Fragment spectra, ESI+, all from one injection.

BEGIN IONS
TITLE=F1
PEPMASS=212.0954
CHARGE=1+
41.0380 501 C3H5+
44.0492 69 C2H6N+
45.0331 450 C2H5O+
46.0635 75
56.0494 28
58.0648 999 C3H8N+ dimethyliminium
59.0480 68 C3H7O+
70.0645 103 C4H8N+
72.0801 231 C4H10N+
84.0812 31
86.0950 25
88.0757 76 C4H10NO+
90.0915 25
123.0096 46
END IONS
[M]+ of C7H18NO4S, probably C[N+](C)(CCO)CCCS(=O)(=O)[O-]. tR 7.2 min.
Ranked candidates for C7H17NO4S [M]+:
0.81 C[N+](C)(CCO)CCCS(=O)(=O)[O-]
0.19 none of these

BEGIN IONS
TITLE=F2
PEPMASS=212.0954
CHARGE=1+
41.0383 557 C3H5+
42.0338 53 C2H4N+
44.0493 93 C2H6N+
45.0332 387 C2H5O+
46.0647 111 C2H8N+
56.0502 24
58.0649 999 C3H8N+ dimethyliminium
59.0482 82 C3H7O+
59.0719 25
70.0651 119 C4H8N+
72.0808 252 C4H10N+
88.0754 145 C4H10NO+
90.0889 24
123.0107 57 C3H7O3S+ (loss of C4H11NO)
END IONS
[M]+ of C7H18NO4S, probably C[N+](C)(CCO)CCCS(=O)(=O)[O-]. tR 6.7 min.
Ranked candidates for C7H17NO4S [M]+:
0.81 C[N+](C)(CCO)CCCS(=O)(=O)[O-]
0.19 none of these

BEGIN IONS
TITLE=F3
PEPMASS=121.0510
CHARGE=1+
43.0291 14
52.0178 33 C3H2N+ (loss of C2H3N3)
67.0289 111 C3H3N2+ (loss of C2H2N2)
94.0398 476 C4H4N3+ (loss of HCN)
121.0510 999 C5H5N4+ (precursor)
END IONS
[M+H]+ of C5H4N4, probably Purine, c1ncc2nc[nH]c2n1. tR 6.3 min.
Ranked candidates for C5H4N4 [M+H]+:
0.86 Purine, c1ncc2nc[nH]c2n1
0.14 none of these

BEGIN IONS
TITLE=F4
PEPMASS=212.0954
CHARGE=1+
41.0382 491 C3H5+
42.0336 59 C2H4N+
44.0494 148 C2H6N+
45.0335 169 C2H5O+
46.0647 69 C2H8N+
57.0574 28
58.0648 999 C3H8N+ dimethyliminium
59.0484 78 C3H7O+
70.0649 299 C4H8N+
72.0806 245 C4H10N+
86.0961 28
88.0758 107 C4H10NO+
123.0098 58 C3H7O3S+ (loss of C4H11NO)
125.0703 59
END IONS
[M]+ of C7H18NO4S, probably C[N+](C)(CCO)CCCS(=O)(=O)[O-]. Likely class: Organic sulfonic acids and derivatives. tR 7.9 min.
Ranked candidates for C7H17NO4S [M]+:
0.81 C[N+](C)(CCO)CCCS(=O)(=O)[O-]
0.19 none of these

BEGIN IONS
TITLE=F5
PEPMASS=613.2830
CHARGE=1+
126.0217 238 C2H8NO3S+
159.1166 45 C12H15+
199.1478 49 C15H19+
208.0636 135 C7H14NO4S+
209.1322 86
213.1633 60 C16H21+
227.1428 137 C16H19O+
227.1783 60 C17H23+
241.1948 46 C18H25+
319.2418 231
337.2529 575 C24H33O+
462.2681 999
463.2711 35
480.2779 40
END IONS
Tentatively 3-Sulfocholyltaurine, CC(CCC(=O)NCCS(=O)(=O)O)C1CCC2C3C(O)CC4CC(OS(=O)(=O)O)CCC4(C)C3CC(O)C12C or a related isomer (C26H45NO10S2, [M+NH4]+). Likely class: Steroids and steroid derivatives. tR 7.3 min.
Ranked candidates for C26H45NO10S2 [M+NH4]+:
0.30 3-Sulfocholyltaurine, CC(CCC(=O)NCCS(=O)(=O)O)C1CCC2C3C(O)CC4CC(OS(=O)(=O)O)CCC4(C)C3CC(O)C12C
0.10 CC(CCC(=O)NCCS(=O)(=O)O)C1CCC2C3C(OS(=O)(=O)O)CC4CC(O)CCC4(C)C3CC(O)C12C
0.60 none of these

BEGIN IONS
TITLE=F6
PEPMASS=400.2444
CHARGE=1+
43.0539 156 C3H7+
57.0326 38
67.0533 27
71.0499 25
86.0977 28
103.0385 58 C4H7O3+
108.9045 97
110.0596 33
124.0764 22
125.0845 34
148.1110 24
165.1391 394 C10H17N2+
187.1117 17
193.1334 999 C11H17N2O+
END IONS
Ion C19H34N3O6+, likely [M+NH4]+ of C19H30N2O6; structure open. This scan alone may not settle the call. tR 6.9 min.

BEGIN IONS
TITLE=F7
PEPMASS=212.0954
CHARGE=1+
41.0383 427 C3H5+
42.0333 39
44.0496 93 C2H6N+
45.0333 419 C2H5O+
46.0650 107 C2H8N+
56.0490 31
58.0651 999 C3H8N+ dimethyliminium
59.0486 102 C3H7O+
59.0726 28
70.0649 83 C4H8N+
72.0807 222 C4H10N+
88.0756 87 C4H10NO+
96.0688 30
123.0105 39
END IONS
[M]+ of C7H18NO4S, probably C[N+](C)(CCO)CCCS(=O)(=O)[O-]. Likely class: Organic sulfonic acids and derivatives. tR 6.1 min.
Ranked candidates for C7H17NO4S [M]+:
0.81 C[N+](C)(CCO)CCCS(=O)(=O)[O-]
0.19 none of these

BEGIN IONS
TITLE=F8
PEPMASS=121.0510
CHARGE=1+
43.0289 12
52.0176 31 C3H2N+ (loss of C2H3N3)
67.0288 111 C3H3N2+ (loss of C2H2N2)
77.0125 7
77.0386 6
94.0396 476 C4H4N3+ (loss of HCN)
121.0507 999 C5H5N4+ (precursor)
END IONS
[M+H]+ of C5H4N4, probably Purine, c1ncc2nc[nH]c2n1. tR 7.5 min.
Ranked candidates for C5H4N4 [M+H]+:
0.86 Purine, c1ncc2nc[nH]c2n1
0.14 none of these

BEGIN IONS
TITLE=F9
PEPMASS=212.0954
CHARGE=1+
41.0383 133 C3H5+
45.0332 151 C2H5O+
46.0652 63 C2H8N+
58.0651 117 C3H8N+
59.0490 95 C3H7O+
72.0803 208 C4H10N+
88.0753 45 C4H10NO+
89.0597 50 C4H9O2+
90.0914 372 C4H12NO+
109.0750 26
123.0107 365 C3H7O3S+ (loss of C4H11NO)
168.0691 174 C5H14NO3S+ (loss of C2H4O)
184.0968 20
212.0951 999 C7H18NO4S+ (precursor)
END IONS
Composition C7H18NO4S+; not identified further. Likely class: Organic sulfonic acids and derivatives. tR 6.2 min.
Ranked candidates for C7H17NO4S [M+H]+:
0.30 C[N+](C)(CCO)CCCS(=O)(=O)[O-]
0.70 none of these

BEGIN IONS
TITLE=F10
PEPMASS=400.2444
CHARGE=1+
71.0489 77 C4H7O+
97.0274 50 C5H5O2+
108.9036 64
127.0401 47
145.0489 59 C6H9O4+
145.0855 170 C7H13O3+
193.1332 999 C11H17N2O+
239.1393 61 C12H19N2O3+
263.1752 84 C15H23N2O2+
295.1654 192 C15H23N2O4+
313.1760 487 C15H25N2O5+ (loss of C4H9NO)
331.8733 63
358.8811 46
365.2061 516 C19H29N2O5+ (loss of H2O + NH3)
END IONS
Ion C19H34N3O6+, likely [M+NH4]+ of C19H30N2O6; structure open. This scan alone may not settle the call. tR 6.9 min.

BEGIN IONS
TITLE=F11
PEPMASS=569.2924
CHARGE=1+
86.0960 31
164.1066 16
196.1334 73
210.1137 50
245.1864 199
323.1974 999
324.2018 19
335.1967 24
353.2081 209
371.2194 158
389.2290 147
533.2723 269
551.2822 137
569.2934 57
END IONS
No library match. No formula scored well. Precursor loses C6H12O6 to 389.2290, C12H20O10 to 245.1864. tR 7.3 min.

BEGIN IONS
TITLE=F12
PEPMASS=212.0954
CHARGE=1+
41.0382 95 C3H5+
45.0332 59 C2H5O+
46.0647 50 C2H8N+
58.0649 123 C3H8N+
59.0490 89 C3H7O+
72.0805 281 C4H10N+
88.0755 49 C4H10NO+
90.0912 369 C4H12NO+
123.0109 334 C3H7O3S+ (loss of C4H11NO)
125.0706 106
153.0657 42
168.0686 151 C5H14NO3S+ (loss of C2H4O)
195.0763 38
212.0957 999 C7H18NO4S+ (precursor)
END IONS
Composition C7H18NO4S+; not identified further. tR 7.9 min.
Ranked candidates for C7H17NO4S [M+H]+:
0.30 C[N+](C)(CCO)CCCS(=O)(=O)[O-]
0.70 none of these

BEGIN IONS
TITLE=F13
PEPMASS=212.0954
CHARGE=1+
41.0377 147 C3H5+
44.0493 15 C2H6N+
45.0330 61 C2H5O+
46.0644 56 C2H8N+
58.0648 112 C3H8N+
59.0486 98 C3H7O+
72.0802 253 C4H10N+
88.0744 30
90.0906 351 C4H12NO+
123.0105 366 C3H7O3S+ (loss of C4H11NO)
166.0943 16
168.0685 162 C5H14NO3S+ (loss of C2H4O)
184.0957 29
212.0951 999 C7H18NO4S+ (precursor)
END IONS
Composition C7H18NO4S+; not identified further. Likely class: Organic sulfonic acids and derivatives. tR 7.4 min.
Ranked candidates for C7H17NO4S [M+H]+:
0.30 C[N+](C)(CCO)CCCS(=O)(=O)[O-]
0.70 none of these

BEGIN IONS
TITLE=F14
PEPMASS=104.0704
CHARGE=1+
43.0185 46 C2H3O+ (loss of C2H7NO)
44.0494 999 C2H6N+ (loss of C2H4O2)
45.0330 105 C2H5O+ (loss of C2H5NO)
56.0492 30
57.0332 83 C3H5O+ (loss of CH5NO)
58.0657 138 C3H8N+ (loss of CH2O2)
59.0116 33
59.0482 34
60.0450 16
60.0813 168 C3H10N+ (loss of CO2)
78.0346 21
86.0580 23
END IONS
Likely 3-aminoisobutanoic acid, CC(CN)C(=O)O or a close isomer (C4H9NO2, [M+H]+). tR 6.2 min.
Ranked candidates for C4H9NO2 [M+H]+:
0.49 3-aminoisobutanoic acid, CC(CN)C(=O)O
0.51 none of these

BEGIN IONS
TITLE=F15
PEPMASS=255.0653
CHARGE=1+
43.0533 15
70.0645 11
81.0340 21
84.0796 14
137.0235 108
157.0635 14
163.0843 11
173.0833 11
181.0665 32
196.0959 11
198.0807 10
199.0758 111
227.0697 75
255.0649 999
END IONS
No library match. No formula scored well. Precursor loses CO to 227.0697. Small ions: 81.0340 C5H5O+, 70.0645 C4H8N+. tR 6.2 min.

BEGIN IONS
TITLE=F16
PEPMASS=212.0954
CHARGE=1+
41.0384 108 C3H5+
45.0331 163 C2H5O+
46.0647 63 C2H8N+
58.0649 102 C3H8N+
59.0488 118 C3H7O+
72.0805 267 C4H10N+
88.0758 40 C4H10NO+
89.0601 48 C4H9O2+
90.0916 391 C4H12NO+
123.0113 379 C3H7O3S+ (loss of C4H11NO)
166.0539 15
168.0690 184 C5H14NO3S+ (loss of C2H4O)
184.0962 23
212.0953 999 C7H18NO4S+ (precursor)
END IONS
Composition C7H18NO4S+; not identified further. Likely class: Organic sulfonic acids and derivatives. tR 6.1 min.
Ranked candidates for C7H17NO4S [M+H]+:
0.30 C[N+](C)(CCO)CCCS(=O)(=O)[O-]
0.70 none of these

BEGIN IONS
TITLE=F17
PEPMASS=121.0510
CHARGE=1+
43.0288 14
52.0181 20 C3H2N+ (loss of C2H3N3)
67.0292 121 C3H3N2+ (loss of C2H2N2)
94.0399 476 C4H4N3+ (loss of HCN)
121.0510 999 C5H5N4+ (precursor)
END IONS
[M+H]+ of C5H4N4, probably Purine, c1ncc2nc[nH]c2n1. tR 5.8 min.
Ranked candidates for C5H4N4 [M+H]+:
0.86 Purine, c1ncc2nc[nH]c2n1
0.14 none of these

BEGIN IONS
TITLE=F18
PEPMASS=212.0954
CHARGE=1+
41.0374 73
45.0331 316 C2H5O+
46.0645 50 C2H8N+
58.0647 98 C3H8N+
59.0489 83 C3H7O+
72.0808 200 C4H10N+
86.0954 19 C5H12N+
88.0758 63 C4H10NO+
89.0589 110 C4H9O2+
90.0907 415 C4H12NO+
116.0713 19 C5H10NO2+ (loss of C2H8O2S)
123.0105 344 C3H7O3S+ (loss of C4H11NO)
168.0685 190 C5H14NO3S+ (loss of C2H4O)
212.0950 999 C7H18NO4S+ (precursor)
END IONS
Composition C7H18NO4S+; not identified further. tR 7.1 min.
Ranked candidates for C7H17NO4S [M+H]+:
0.30 C[N+](C)(CCO)CCCS(=O)(=O)[O-]
0.70 none of these

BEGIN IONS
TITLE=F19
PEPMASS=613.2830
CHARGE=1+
319.2427 12
337.2529 85 C24H33O+
462.2679 999
463.2709 30
480.2785 758
481.2815 22
498.2892 737 C23H48NO6S2+
499.2923 23
516.2994 268 C26H46NO7S+ (loss of H3NO3S)
533.3256 111 C26H49N2O7S+ (loss of SO3)
596.2564 11
613.2823 11 C26H49N2O10S2+ (precursor)
END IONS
Tentatively 3-Sulfocholyltaurine, CC(CCC(=O)NCCS(=O)(=O)O)C1CCC2C3C(O)CC4CC(OS(=O)(=O)O)CCC4(C)C3CC(O)C12C or a related isomer (C26H45NO10S2, [M+NH4]+). Likely class: Steroids and steroid derivatives. tR 7.3 min.
Ranked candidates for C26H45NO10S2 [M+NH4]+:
0.20 3-Sulfocholyltaurine, CC(CCC(=O)NCCS(=O)(=O)O)C1CCC2C3C(O)CC4CC(OS(=O)(=O)O)CCC4(C)C3CC(O)C12C
0.10 CC(CCC(=O)NCCS(=O)(=O)O)C1CCC2C3C(OS(=O)(=O)O)CC4CC(O)CCC4(C)C3CC(O)C12C
0.04 CC(CCC(=O)NCCS(=O)(=O)O)C1CCC2C3C(OS(=O)(=O)O)C(O)C4CC(O)CCC4(C)C3CCC12C
0.66 none of these

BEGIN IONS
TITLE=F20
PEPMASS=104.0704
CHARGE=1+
41.0370 11
44.0492 999 C2H6N+ (loss of C2H4O2)
45.0328 264 C2H5O+ (loss of C2H5NO)
55.0531 26
57.0340 113 C3H5O+ (loss of CH5NO)
58.0658 22
59.0739 21
60.0811 256 C3H10N+ (loss of CO2)
75.0409 11
77.0395 34
86.0938 23
END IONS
Likely 3-aminoisobutanoic acid, CC(CN)C(=O)O or a close isomer (C4H9NO2, [M+H]+). Likely class: Carboxylic acids and derivatives. tR 6.0 min.
Ranked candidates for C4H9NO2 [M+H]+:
0.49 3-aminoisobutanoic acid, CC(CN)C(=O)O
0.51 none of these

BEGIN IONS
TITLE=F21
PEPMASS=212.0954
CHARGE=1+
41.0380 100 C3H5+
45.0330 52 C2H5O+
46.0650 68 C2H8N+
58.0649 133 C3H8N+
59.0489 83 C3H7O+
72.0804 246 C4H10N+
88.0754 46 C4H10NO+
90.0913 345 C4H12NO+
123.0106 405 C3H7O3S+ (loss of C4H11NO)
125.0707 160
153.0652 33
168.0685 133 C5H14NO3S+ (loss of C2H4O)
195.0764 54
212.0955 999 C7H18NO4S+ (precursor)
END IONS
Composition C7H18NO4S+; not identified further. Likely class: Organic sulfonic acids and derivatives. tR 7.9 min.
Ranked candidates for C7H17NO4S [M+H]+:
0.30 C[N+](C)(CCO)CCCS(=O)(=O)[O-]
0.70 none of these

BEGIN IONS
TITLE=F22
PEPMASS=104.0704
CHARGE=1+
40.0299 41
41.0379 78 C3H5+ (loss of CH5NO2)
42.0332 158 C2H4N+ (loss of C2H6O2)
43.0172 95 C2H3O+ (loss of C2H7NO)
44.0491 999 C2H6N+ (loss of C2H4O2)
44.9785 82
45.0344 36
45.0561 129
45.0673 38
51.0206 136
55.0181 101 C3H3O+ (loss of CH7NO)
57.0558 54
58.0641 302 C3H8N+ (loss of CH2O2)
END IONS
Ion C4H10NO2+, likely [M+H]+ of C4H9NO2; structure open. This scan alone may not settle the call. tR 6.0 min.
Ranked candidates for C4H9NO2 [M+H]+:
0.32 3-Aminobutanoic acid, CC(N)CC(=O)O
0.03 gamma-Aminobutyric acid, NCCCC(=O)O
0.65 none of these

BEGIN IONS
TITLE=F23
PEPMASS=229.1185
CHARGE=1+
70.0646 999 C4H8N+
82.0644 40 C5H8N+
86.0596 50 C4H8NO+
86.0963 37
109.0741 30
110.0598 86 C6H8NO+
112.0750 596 C6H10NO+
114.0541 38
116.0701 152 C5H10NO2+
127.0874 34
140.0703 51 C7H10NO2+ (loss of C3H7NO2)
169.0964 42 C8H13N2O2+ (loss of C2H4O2)
184.0963 237 C9H14NO3+ (loss of CH3NO)
212.0923 128
END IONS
Ion C10H17N2O4+, likely [M+H]+ of C10H16N2O4; structure open. Likely class: Carboxylic acids and derivatives. This scan alone may not settle the call. tR 7.6 min.

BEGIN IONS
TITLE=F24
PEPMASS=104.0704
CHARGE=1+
44.0494 999 C2H6N+ (loss of C2H4O2)
45.0331 50 C2H5O+ (loss of C2H5NO)
57.0337 148 C3H5O+ (loss of CH5NO)
58.0640 12
60.0809 209 C3H10N+ (loss of CO2)
72.0804 36
86.0598 358 C4H8NO+ (loss of H2O)
104.0704 113 C4H10NO2+ (precursor)
END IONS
[M+H]+ of C4H9NO2; best candidate, uncertain: 3-aminoisobutanoic acid, CC(CN)C(=O)O. tR 6.0 min.
Ranked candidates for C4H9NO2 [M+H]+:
0.66 3-aminoisobutanoic acid, CC(CN)C(=O)O
0.34 none of these

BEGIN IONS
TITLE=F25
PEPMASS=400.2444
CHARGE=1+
43.0541 102 C3H7+
57.0328 37
71.0482 37
85.0288 29
103.0407 52
105.0690 23
108.9040 87
110.0588 35
124.1116 56 C8H14N+
145.0836 33
165.1383 244 C10H17N2+
176.1060 55 C11H14NO+
193.1335 999 C11H17N2O+
194.1334 25
END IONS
Ion C19H34N3O6+, likely [M+NH4]+ of C19H30N2O6; structure open. This scan alone may not settle the call. tR 6.8 min.

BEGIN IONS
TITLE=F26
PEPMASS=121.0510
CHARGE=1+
43.0289 12
52.0181 38 C3H2N+ (loss of C2H3N3)
67.0289 117 C3H3N2+ (loss of C2H2N2)
94.0399 456 C4H4N3+ (loss of HCN)
121.0511 999 C5H5N4+ (precursor)
END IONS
[M+H]+ of C5H4N4, probably Purine, c1ncc2nc[nH]c2n1. tR 6.8 min.
Ranked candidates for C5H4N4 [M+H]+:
0.86 Purine, c1ncc2nc[nH]c2n1
0.14 none of these

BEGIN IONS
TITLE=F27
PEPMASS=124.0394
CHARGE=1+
47.0511 34
53.0380 140 C4H5+ (loss of C2HNO2)
59.0663 63
66.0327 24
68.0113 31
68.0504 40
69.0689 33
78.0333 858 C5H4N+ (loss of CH2O2)
80.0492 900 C5H6N+ (loss of CO2)
95.0567 42
96.0427 29
106.0278 162 C6H4NO+ (loss of H2O)
106.0646 41
124.0393 999 C6H6NO2+ (precursor)
END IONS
[M+H]+ of C6H5NO2, probably nicotinic acid, O=C(O)c1cccnc1. tR 6.7 min.
Ranked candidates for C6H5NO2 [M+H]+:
0.75 nicotinic acid, O=C(O)c1cccnc1
0.25 none of these

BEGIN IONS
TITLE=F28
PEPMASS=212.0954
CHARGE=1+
41.0383 405 C3H5+
42.0337 81 C2H4N+
43.0168 36
44.0494 128 C2H6N+
45.0332 358 C2H5O+
46.0654 42 C2H8N+
58.0649 999 C3H8N+ dimethyliminium
59.0495 45 C3H7O+
70.0637 33
72.0811 174 C4H10N+
86.0967 42 C5H12N+
88.0759 113 C4H10NO+
90.0918 34
123.0108 42 C3H7O3S+ (loss of C4H11NO)
END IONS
[M]+ of C7H18NO4S, probably C[N+](C)(CCO)CCCS(=O)(=O)[O-]. Likely class: Organic sulfonic acids and derivatives. tR 6.7 min.
Ranked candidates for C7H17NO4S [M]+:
0.81 C[N+](C)(CCO)CCCS(=O)(=O)[O-]
0.19 none of these

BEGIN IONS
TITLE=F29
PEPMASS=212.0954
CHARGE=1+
41.0383 124 C3H5+
45.0333 131 C2H5O+
46.0647 59 C2H8N+
58.0652 126 C3H8N+
59.0487 126 C3H7O+
72.0804 319 C4H10N+
88.0760 46 C4H10NO+
89.0600 36 C4H9O2+
90.0915 410 C4H12NO+
109.0752 24
123.0107 413 C3H7O3S+ (loss of C4H11NO)
124.0864 17
168.0689 204 C5H14NO3S+ (loss of C2H4O)
212.0949 999 C7H18NO4S+ (precursor)
END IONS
Composition C7H18NO4S+; not identified further. Likely class: Organic sulfonic acids and derivatives. tR 6.6 min.
Ranked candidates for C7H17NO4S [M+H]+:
0.30 C[N+](C)(CCO)CCCS(=O)(=O)[O-]
0.70 none of these

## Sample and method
Species: Mus musculus
Mass spectrometer: Agilent 6545 series quadrupole
Sample: strain: C57BL/6; time: day 9; mouse group: A; material: feces
Title: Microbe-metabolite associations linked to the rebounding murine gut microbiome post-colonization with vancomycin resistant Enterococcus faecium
